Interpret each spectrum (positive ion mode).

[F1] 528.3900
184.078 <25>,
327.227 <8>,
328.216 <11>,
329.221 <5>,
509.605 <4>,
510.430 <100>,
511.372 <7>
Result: Ion formula probably C29H54NO7+. A better scan would help confirm this. Some main peaks are unassigned, so the spectrum may be mixed. tR 463 s.

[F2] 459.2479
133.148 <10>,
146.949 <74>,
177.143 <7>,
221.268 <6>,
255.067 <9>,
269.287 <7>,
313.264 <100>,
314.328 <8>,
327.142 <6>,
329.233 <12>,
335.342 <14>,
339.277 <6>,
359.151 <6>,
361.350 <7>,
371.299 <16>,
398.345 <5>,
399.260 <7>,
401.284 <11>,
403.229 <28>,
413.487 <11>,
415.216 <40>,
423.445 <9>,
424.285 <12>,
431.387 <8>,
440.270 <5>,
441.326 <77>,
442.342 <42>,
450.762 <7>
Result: Ion formula probably C21H41NaO7P+. A better scan would help confirm this. tR 462 s.

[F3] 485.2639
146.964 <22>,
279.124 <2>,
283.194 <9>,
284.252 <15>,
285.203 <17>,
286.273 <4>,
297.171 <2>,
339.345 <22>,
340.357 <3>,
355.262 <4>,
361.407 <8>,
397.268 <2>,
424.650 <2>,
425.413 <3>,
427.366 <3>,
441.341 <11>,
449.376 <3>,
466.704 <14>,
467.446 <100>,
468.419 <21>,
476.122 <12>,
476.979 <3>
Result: Composition C23H43NaO7P+; not identified further. A better scan would help confirm this. Some main peaks are unassigned, so the spectrum may be mixed. tR 472 s.

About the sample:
Instrument: LTQ Velos ETD
Study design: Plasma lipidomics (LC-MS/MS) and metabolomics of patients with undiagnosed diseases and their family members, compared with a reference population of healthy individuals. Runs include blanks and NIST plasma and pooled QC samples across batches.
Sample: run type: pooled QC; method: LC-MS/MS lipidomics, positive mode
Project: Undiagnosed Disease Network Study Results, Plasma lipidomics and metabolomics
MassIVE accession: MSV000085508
